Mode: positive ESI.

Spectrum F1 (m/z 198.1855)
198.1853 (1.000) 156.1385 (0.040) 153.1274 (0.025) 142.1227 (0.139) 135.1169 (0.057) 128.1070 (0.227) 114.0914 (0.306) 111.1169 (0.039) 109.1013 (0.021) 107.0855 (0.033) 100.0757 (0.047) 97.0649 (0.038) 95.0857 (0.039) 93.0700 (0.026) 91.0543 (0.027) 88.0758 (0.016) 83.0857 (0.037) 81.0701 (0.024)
Tentatively the lipid FA 10:1 amide of dimethylamine (C12H23NO, [M+H]+). Estimated probability 0.55. It comes off at 9.6 min.
Peak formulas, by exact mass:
  81.0701 C6H9+
  83.0857 C6H11+
  88.0758 C4H10NO+
  91.0543 C7H7+
  93.0700 C7H9+
  95.0857 C7H11+
  97.0649 C6H9O+
  100.0757 C5H10NO+
  107.0855 C8H11+
  109.1013 C8H13+
  111.1169 C8H15+
  114.0914 C6H12NO+
  128.1070 C7H14NO+
  135.1169 C10H15+
  142.1227 C8H16NO+
  153.1274 C10H17O+
  156.1385 C9H18NO+
  198.1853 C12H24NO+ precursor

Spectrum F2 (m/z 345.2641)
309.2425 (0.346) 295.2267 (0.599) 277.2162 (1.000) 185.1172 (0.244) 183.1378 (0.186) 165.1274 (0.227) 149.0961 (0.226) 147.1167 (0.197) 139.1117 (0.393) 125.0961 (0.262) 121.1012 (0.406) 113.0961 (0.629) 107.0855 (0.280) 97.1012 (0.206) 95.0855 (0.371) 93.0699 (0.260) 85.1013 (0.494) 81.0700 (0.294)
Tentatively the lipid FA 18:1;O3 methyl ester (C19H36O5, [M+H]+). Estimated probability 0.54. It comes off at 9.6 min.
Peak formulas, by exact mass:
  81.0700 C6H9+
  85.1013 C6H13+
  93.0699 C7H9+
  95.0855 C7H11+
  97.1012 C7H13+
  107.0855 C8H11+
  113.0961 C7H13O+
  121.1012 C9H13+
  125.0961 C8H13O+
  139.1117 C9H15O+
  147.1167 C11H15+
  149.0961 C10H13O+
  165.1274 C11H17O+
  183.1378 C11H19O2+
  185.1172 C10H17O3+
  277.2162 C18H29O2+
  295.2267 C18H31O3+
  309.2425 C19H33O3+

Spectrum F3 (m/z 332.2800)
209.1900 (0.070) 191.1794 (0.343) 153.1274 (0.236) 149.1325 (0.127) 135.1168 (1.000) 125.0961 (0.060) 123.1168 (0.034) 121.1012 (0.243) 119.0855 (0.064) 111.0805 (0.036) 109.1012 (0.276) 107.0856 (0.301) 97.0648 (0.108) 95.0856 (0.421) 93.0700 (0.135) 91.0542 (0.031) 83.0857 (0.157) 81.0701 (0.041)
C18H38NO4+; most likely C18H34O4 as [M+NH4]+. No structure assigned. Estimated probability 0.89. It comes off at 9.7 min.
Possible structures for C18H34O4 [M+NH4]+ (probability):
  29% CC(C)CC(C)(C#CC(C)(CC(C)C)OCCO)OCCO
  71% none of these
Peak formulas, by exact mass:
  81.0701 C6H9+
  83.0857 C6H11+
  93.0700 C7H9+
  95.0856 C7H11+
  97.0648 C6H9O+
  107.0856 C8H11+
  109.1012 C8H13+
  119.0855 C9H11+
  121.1012 C9H13+
  125.0961 C8H13O+
  135.1168 C10H15+
  149.1325 C11H17+
  153.1274 C10H17O+

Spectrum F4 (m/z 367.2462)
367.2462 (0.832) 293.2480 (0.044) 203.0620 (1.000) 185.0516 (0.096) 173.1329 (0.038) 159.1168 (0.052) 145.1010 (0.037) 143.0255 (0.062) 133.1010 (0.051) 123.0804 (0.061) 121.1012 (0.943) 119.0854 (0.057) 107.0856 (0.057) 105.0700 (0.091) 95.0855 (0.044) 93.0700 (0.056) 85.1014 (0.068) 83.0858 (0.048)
Composition C19H36NaO5+; not identified further. This ion alone may not settle the call. It comes off at 9.7 min.

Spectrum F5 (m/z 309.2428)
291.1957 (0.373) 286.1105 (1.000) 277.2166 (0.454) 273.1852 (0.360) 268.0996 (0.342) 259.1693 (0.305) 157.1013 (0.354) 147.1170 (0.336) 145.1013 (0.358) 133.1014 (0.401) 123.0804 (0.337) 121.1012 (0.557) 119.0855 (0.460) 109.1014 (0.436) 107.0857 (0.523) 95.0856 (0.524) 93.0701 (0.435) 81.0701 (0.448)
Tentative composition C19H33O3+. Estimated probability 0.81. It comes off at 9.7 min.
Peak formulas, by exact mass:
  81.0701 C6H9+
  93.0701 C7H9+
  95.0856 C7H11+
  107.0857 C8H11+
  109.1014 C8H13+
  119.0855 C9H11+
  121.1012 C9H13+
  123.0804 C8H11O+
  133.1014 C10H13+
  145.1013 C11H13+
  147.1170 C11H15+
  157.1013 C12H13+
  277.2166 C18H29O2+

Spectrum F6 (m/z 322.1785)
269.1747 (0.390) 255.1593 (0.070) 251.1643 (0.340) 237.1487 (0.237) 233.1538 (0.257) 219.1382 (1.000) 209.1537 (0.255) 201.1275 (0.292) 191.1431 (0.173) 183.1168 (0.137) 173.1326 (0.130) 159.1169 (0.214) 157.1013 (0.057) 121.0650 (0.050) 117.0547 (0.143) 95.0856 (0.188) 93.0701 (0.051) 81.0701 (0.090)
Low-mass fragments fit 173.1326 C13H17+, 159.1169 C12H15+, 157.1013 C12H13+, 117.0547 C5H9O3+, 95.0856 C7H11+, 93.0701 C7H9+, 81.0701 C6H9+. No confident formula. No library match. It comes off at 9.7 min.

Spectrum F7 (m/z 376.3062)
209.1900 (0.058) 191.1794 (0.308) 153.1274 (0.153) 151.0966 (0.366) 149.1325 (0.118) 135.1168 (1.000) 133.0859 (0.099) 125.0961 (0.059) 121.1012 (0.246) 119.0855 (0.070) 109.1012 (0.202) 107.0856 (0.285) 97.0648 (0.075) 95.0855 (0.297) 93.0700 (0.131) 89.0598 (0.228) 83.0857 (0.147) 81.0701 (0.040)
C20H42NO5+; most likely C20H38O5 as [M+NH4]+. No structure assigned. Estimated probability 0.89. It comes off at 9.7 min.
Peak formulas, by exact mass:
  81.0701 C6H9+
  83.0857 C6H11+
  93.0700 C7H9+
  95.0855 C7H11+
  97.0648 C6H9O+
  107.0856 C8H11+
  109.1012 C8H13+
  119.0855 C9H11+
  121.1012 C9H13+
  125.0961 C8H13O+
  135.1168 C10H15+
  149.1325 C11H17+
  151.0966 C6H15O4+
  153.1274 C10H17O+
  191.1794 C14H23+

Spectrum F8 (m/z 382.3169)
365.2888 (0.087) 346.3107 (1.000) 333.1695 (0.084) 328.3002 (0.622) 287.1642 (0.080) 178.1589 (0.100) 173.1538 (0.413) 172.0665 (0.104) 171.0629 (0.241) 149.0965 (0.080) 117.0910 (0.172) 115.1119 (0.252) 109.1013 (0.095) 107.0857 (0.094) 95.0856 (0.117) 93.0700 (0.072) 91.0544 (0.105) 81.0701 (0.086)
Composition C19H44NO6+; not identified further. This scan alone may not settle the call. It comes off at 9.7 min.

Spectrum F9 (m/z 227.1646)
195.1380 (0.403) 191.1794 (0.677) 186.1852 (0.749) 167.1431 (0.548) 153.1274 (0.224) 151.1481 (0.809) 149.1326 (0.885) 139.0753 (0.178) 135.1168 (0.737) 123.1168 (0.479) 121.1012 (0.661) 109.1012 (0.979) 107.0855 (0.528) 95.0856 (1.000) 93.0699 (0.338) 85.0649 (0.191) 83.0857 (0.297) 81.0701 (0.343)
C13H23O3+; most likely C13H22O3 as [M+H]+. No structure assigned. Estimated probability 0.82. It comes off at 9.7 min.
Peak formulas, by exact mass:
  81.0701 C6H9+
  83.0857 C6H11+
  85.0649 C5H9O+
  93.0699 C7H9+
  95.0856 C7H11+
  107.0855 C8H11+
  109.1012 C8H13+
  121.1012 C9H13+
  123.1168 C9H15+
  135.1168 C10H15+
  139.0753 C8H11O2+
  149.1326 C11H17+
  151.1481 C11H19+
  153.1274 C10H17O+
  167.1431 C11H19O+
  195.1380 C12H19O2+

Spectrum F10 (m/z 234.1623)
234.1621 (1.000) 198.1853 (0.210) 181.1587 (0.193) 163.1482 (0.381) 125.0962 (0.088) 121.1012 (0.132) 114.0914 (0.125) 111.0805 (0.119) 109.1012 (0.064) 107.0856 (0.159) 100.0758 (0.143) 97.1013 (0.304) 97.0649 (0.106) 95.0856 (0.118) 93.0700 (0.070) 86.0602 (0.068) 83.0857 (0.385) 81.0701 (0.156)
[M+H]+ of C12H24ClNO; a weak lead is 12-chlorododecanamide, NC(=O)CCCCCCCCCCCCl or something close to it. Estimated probability 0.68. It comes off at 9.8 min.
Possible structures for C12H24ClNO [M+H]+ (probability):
  68% 12-chlorododecanamide, NC(=O)CCCCCCCCCCCCl
  32% none of these
Peak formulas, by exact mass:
  81.0701 C6H9+
  83.0857 C6H11+
  86.0602 C4H8NO+
  93.0700 C7H9+
  95.0856 C7H11+
  97.0649 C6H9O+
  97.1013 C7H13+
  100.0758 C5H10NO+
  107.0856 C8H11+
  109.1012 C8H13+
  111.0805 C7H11O+
  114.0914 C6H12NO+
  121.1012 C9H13+
  125.0962 C8H13O+
  198.1853 C12H24NO+
  234.1621 C12H25ClNO+ precursor

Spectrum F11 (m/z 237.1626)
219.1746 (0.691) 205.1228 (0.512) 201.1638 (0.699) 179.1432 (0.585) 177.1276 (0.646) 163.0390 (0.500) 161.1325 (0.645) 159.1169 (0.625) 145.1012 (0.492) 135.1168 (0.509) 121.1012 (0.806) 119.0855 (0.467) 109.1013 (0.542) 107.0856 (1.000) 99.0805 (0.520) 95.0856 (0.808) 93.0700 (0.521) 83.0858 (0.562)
Low-mass fragments fit 161.1325 C12H17+, 159.1169 C12H15+, 145.1012 C11H13+, 135.1168 C10H15+, 121.1012 C9H13+, 119.0855 C9H11+, 109.1013 C8H13+, 107.0856 C8H11+, 95.0856 C7H11+, 93.0700 C7H9+, 83.0858 C6H11+. No confident formula. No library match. It comes off at 9.8 min.

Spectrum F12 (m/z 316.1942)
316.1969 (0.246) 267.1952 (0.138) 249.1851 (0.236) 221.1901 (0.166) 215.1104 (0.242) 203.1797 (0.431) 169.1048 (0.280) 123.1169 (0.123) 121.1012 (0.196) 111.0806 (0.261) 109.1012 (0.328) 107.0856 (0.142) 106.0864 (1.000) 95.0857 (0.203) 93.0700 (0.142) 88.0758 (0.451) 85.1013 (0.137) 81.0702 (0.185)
C16H30NO3S+; most likely C16H29NO3S as [M+H]+. No structure assigned. This scan alone may not settle the call. Estimated probability 0.79. It comes off at 9.9 min.
Peak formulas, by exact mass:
  81.0702 C6H9+
  85.1013 C6H13+
  88.0758 C4H10NO+
  93.0700 C7H9+
  95.0857 C7H11+
  106.0864 C4H12NO2+
  107.0856 C8H11+
  109.1012 C8H13+
  111.0806 C7H11O+
  121.1012 C9H13+
  123.1169 C9H15+
  169.1048 C10H17S+
  203.1797 C15H23+
  215.1104 C11H19O2S+
  221.1901 C15H25O+
  249.1851 C16H25O2+
  267.1952 C16H27O3+
  316.1969 C16H30NO3S+ precursor

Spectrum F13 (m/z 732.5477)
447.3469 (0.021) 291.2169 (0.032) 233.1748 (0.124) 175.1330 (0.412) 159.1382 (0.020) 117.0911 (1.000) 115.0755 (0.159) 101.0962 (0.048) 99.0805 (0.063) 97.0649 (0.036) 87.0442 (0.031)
[M+NH4]+ of C36H74O13, probably PPG (12), CC(O)COC(C)COC(C)COC(C)COC(C)COC(C)COC(C)COC(C)COC(C)COC(C)COC(C)COC(C)CO. Class: Organooxygen compounds. Estimated probability 0.89. It comes off at 9.9 min.
Possible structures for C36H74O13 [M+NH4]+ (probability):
  89% PPG (12), CC(O)COC(C)COC(C)COC(C)COC(C)COC(C)COC(C)COC(C)COC(C)COC(C)COC(C)COC(C)CO
  11% none of these
Peak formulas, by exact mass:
  99.0805 C6H11O+
  101.0962 C6H13O+
  115.0755 C6H11O2+
  117.0911 C6H13O2+
  175.1330 C9H19O3+
  233.1748 C12H25O4+

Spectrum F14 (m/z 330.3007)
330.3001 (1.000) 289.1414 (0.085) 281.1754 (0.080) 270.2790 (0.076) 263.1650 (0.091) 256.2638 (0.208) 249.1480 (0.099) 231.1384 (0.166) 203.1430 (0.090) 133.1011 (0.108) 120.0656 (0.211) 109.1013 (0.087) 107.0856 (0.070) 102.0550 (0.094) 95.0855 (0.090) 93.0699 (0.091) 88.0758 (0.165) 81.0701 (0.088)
[M+H]+ of C19H39NO3; a weak lead is CCCCCCCCCCCCCCCNC(C(=O)O)C(C)O or something close to it. Estimated probability 0.69. It comes off at 9.9 min.
Possible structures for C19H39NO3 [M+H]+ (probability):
  16% CCCCCCCCCCCCCCCNC(C(=O)O)C(C)O
  84% none of these
Peak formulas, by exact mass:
  81.0701 C6H9+
  88.0758 C4H10NO+
  93.0699 C7H9+
  95.0855 C7H11+
  102.0550 C4H8NO2+
  107.0856 C8H11+
  109.1013 C8H13+
  120.0656 C4H10NO3+
  133.1011 C10H13+
  256.2638 C16H34NO+
  270.2790 C17H36NO+
  330.3001 C19H40NO3+ precursor

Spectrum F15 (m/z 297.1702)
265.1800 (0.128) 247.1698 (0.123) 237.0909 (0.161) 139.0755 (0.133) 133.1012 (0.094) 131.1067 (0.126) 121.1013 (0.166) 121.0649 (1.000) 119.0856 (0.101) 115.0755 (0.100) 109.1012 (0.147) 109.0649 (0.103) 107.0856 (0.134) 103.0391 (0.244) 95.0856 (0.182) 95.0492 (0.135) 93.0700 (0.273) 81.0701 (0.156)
Tentative composition C16H25O5+. Estimated probability 0.82. It comes off at 10.0 min.
Peak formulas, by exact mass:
  81.0701 C6H9+
  93.0700 C7H9+
  95.0492 C6H7O+
  95.0856 C7H11+
  103.0391 C4H7O3+
  107.0856 C8H11+
  109.0649 C7H9O+
  109.1012 C8H13+
  115.0755 C6H11O2+
  119.0856 C9H11+
  121.0649 C8H9O+
  121.1013 C9H13+
  131.1067 C7H15O2+
  133.1012 C10H13+
  139.0755 C8H11O2+

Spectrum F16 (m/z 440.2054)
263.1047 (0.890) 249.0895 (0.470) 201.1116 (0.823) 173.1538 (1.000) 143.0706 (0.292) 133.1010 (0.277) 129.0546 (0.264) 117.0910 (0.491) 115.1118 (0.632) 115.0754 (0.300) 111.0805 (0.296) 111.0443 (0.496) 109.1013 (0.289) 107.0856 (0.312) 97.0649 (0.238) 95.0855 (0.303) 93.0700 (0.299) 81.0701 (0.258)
Low-mass fragments fit 173.1538 C10H21O2+, 143.0706 C7H11O3+, 133.1010 C10H13+, 129.0546 C6H9O3+, 117.0910 C6H13O2+, 115.1118 C7H15O+, 115.0754 C6H11O2+, 111.0805 C7H11O+, 111.0443 C6H7O2+, 109.1013 C8H13+, 107.0856 C8H11+, 97.0649 C6H9O+, 95.0855 C7H11+, 93.0700 C7H9+, 81.0701 C6H9+. Tentative formulas, best first: C18H35NO9P+ 0.08. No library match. It comes off at 10.0 min.

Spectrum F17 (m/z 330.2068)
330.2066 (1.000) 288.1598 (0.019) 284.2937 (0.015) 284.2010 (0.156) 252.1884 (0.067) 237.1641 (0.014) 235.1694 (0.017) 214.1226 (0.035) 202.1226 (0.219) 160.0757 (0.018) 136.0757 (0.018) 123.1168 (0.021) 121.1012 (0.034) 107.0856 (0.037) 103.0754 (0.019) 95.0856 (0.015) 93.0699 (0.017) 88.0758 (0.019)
[M+H]+ of C20H27NO3; a weak lead is CC(C)c1ccc2c(c1)C(=NO)CC1C(C)(C(=O)O)CCCC21C or something close to it. Class: Prenol lipids. Estimated probability 0.50. It comes off at 10.0 min.
Possible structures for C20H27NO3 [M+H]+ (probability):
  23% CC(C)c1ccc2c(c1)C(=NO)CC1C(C)(C(=O)O)CCCC21C
  10% CC(C)c1ccc2c(c1)NC(=O)CC1C(C)(C(=O)O)CCCC21C
  67% none of these
Peak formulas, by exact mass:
  88.0758 C4H10NO+
  93.0699 C7H9+
  95.0856 C7H11+
  103.0754 C5H11O2+
  107.0856 C8H11+
  121.1012 C9H13+
  123.1168 C9H15+
  136.0757 C8H10NO+
  160.0757 C10H10NO+
  202.1226 C13H16NO+
  214.1226 C14H16NO+
  235.1694 C15H23O2+
  237.1641 C18H21+
  284.2010 C19H26NO+
  288.1598 C17H22NO3+
  330.2066 C20H28NO3+ precursor

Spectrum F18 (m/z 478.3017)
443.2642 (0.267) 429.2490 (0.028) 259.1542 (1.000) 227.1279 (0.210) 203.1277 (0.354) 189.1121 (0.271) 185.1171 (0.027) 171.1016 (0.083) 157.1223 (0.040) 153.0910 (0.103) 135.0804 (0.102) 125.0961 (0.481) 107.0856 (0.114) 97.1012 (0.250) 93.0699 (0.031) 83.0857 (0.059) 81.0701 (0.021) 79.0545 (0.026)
Tentative composition C23H44NO9+. It comes off at 10.0 min.
Peak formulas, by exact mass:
  83.0857 C6H11+
  97.1012 C7H13+
  107.0856 C8H11+
  125.0961 C8H13O+
  135.0804 C9H11O+
  153.0910 C9H13O2+
  157.1223 C9H17O2+
  171.1016 C9H15O3+
  189.1121 C9H17O4+
  203.1277 C10H19O4+
  227.1279 C12H19O4+
  259.1542 C13H23O5+
  443.2642 C23H39O8+

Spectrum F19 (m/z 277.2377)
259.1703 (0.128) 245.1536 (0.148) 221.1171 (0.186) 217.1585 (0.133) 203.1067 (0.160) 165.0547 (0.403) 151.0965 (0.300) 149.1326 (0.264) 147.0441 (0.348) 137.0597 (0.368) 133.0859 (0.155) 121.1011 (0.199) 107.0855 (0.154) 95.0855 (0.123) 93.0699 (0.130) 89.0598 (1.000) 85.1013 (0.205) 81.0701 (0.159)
[M+H]+ of C15H32O4; a weak lead is 2-[2-(2-nonoxyethoxy)ethoxy]ethanol, CCCCCCCCCOCCOCCOCCO or something close to it. Estimated probability 0.51. It comes off at 10.0 min.
Possible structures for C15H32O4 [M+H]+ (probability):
  33% 2-[2-(2-nonoxyethoxy)ethoxy]ethanol, CCCCCCCCCOCCOCCOCCO
  67% none of these
Peak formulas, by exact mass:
  81.0701 C6H9+
  85.1013 C6H13+
  93.0699 C7H9+
  95.0855 C7H11+
  107.0855 C8H11+
  121.1011 C9H13+
  149.1326 C11H17+
  151.0965 C6H15O4+

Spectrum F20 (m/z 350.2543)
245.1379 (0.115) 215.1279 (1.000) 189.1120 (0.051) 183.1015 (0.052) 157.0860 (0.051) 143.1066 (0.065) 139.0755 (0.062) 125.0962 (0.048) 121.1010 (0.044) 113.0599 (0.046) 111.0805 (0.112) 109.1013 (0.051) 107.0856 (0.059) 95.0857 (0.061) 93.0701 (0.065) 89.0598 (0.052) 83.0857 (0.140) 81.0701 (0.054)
Tentative composition C17H36NO6+. Much of the strong signal is not assigned to this ion. It comes off at 10.1 min.

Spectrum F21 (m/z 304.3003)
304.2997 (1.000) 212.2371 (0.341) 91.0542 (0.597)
[M]+ of C21H38N: Benzododecinium, CCCCCCCCCCCC[N+](C)(C)Cc1ccccc1, or an isomer much like it. Estimated probability 0.97. It comes off at 10.1 min.
Possible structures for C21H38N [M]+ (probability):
  97% Benzododecinium, CCCCCCCCCCCC[N+](C)(C)Cc1ccccc1
  3% none of these
Peak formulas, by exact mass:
  91.0542 C7H7+
  212.2371 C14H30N+
  304.2997 C21H38N+ precursor

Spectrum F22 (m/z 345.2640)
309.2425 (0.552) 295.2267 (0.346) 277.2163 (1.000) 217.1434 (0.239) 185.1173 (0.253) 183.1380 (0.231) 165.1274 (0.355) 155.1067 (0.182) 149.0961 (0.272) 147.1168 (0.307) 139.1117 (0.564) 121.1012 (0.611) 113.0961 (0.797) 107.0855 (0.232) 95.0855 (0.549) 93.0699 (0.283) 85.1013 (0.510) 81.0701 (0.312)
Tentatively the lipid FA 18:1;O3 methyl ester (C19H36O5, [M+H]+). Estimated probability 0.54. It comes off at 10.1 min.
Peak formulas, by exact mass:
  81.0701 C6H9+
  85.1013 C6H13+
  93.0699 C7H9+
  95.0855 C7H11+
  107.0855 C8H11+
  113.0961 C7H13O+
  121.1012 C9H13+
  139.1117 C9H15O+
  147.1168 C11H15+
  149.0961 C10H13O+
  155.1067 C9H15O2+
  165.1274 C11H17O+
  183.1380 C11H19O2+
  185.1173 C10H17O3+
  217.1434 C11H21O4+
  277.2163 C18H29O2+
  295.2267 C18H31O3+
  309.2425 C19H33O3+

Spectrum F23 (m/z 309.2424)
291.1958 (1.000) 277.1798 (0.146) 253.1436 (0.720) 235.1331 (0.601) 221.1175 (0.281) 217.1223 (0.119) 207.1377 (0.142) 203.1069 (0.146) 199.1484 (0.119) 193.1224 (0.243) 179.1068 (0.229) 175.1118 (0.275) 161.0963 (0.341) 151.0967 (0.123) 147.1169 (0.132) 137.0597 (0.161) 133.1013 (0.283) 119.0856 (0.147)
Tentative composition C19H33O3+. Much of the strong signal is not assigned to this ion. It comes off at 10.1 min.

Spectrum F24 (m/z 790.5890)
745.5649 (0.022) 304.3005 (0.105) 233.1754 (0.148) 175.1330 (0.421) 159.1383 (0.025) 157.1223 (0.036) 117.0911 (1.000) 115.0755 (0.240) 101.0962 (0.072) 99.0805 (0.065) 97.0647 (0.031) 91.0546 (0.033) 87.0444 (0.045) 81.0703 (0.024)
[M+NH4]+ of C39H80O14, probably CC(O)COC(C)COC(C)COC(C)COC(C)COC(C)COC(C)COC(C)COC(C)COC(C)COC(C)COC(C)COC(C)CO. Class: Organooxygen compounds. Estimated probability 0.75. It comes off at 10.1 min.
Possible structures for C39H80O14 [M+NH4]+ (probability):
  75% CC(O)COC(C)COC(C)COC(C)COC(C)COC(C)COC(C)COC(C)COC(C)COC(C)COC(C)COC(C)COC(C)CO
  25% none of these
Peak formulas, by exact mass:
  87.0444 C4H7O2+
  99.0805 C6H11O+
  101.0962 C6H13O+
  115.0755 C6H11O2+
  117.0911 C6H13O2+
  175.1330 C9H19O3+
  233.1754 C12H25O4+
  304.3005 C21H38N+

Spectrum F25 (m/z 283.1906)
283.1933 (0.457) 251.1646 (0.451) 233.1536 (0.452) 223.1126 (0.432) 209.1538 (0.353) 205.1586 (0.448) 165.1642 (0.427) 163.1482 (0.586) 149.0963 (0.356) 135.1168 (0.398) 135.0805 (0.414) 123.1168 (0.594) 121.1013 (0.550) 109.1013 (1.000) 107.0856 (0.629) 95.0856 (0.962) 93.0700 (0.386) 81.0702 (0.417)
C16H27O4+; most likely C16H26O4 as [M+H]+. No structure assigned. Estimated probability 0.82. It comes off at 10.1 min.
Peak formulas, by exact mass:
  81.0702 C6H9+
  93.0700 C7H9+
  95.0856 C7H11+
  107.0856 C8H11+
  109.1013 C8H13+
  121.1013 C9H13+
  123.1168 C9H15+
  135.0805 C9H11O+
  135.1168 C10H15+
  149.0963 C10H13O+
  163.1482 C12H19+
  165.1642 C12H21+
  205.1586 C14H21O+
  209.1538 C13H21O2+
  233.1536 C15H21O2+
  251.1646 C15H23O3+
  283.1933 C16H27O4+ precursor

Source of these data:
Source given for the study: environmental samples
MS platform: Q Exactive
Preparation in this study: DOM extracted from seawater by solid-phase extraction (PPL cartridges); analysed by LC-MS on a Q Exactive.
Run details: material: coral reef seawater dissolved organic matter; extract: solid-phase extraction (PPL); setting: coral reef; method: Q Exactive LC-MS
Study: DOM - Curacao Coral Reef
Accession: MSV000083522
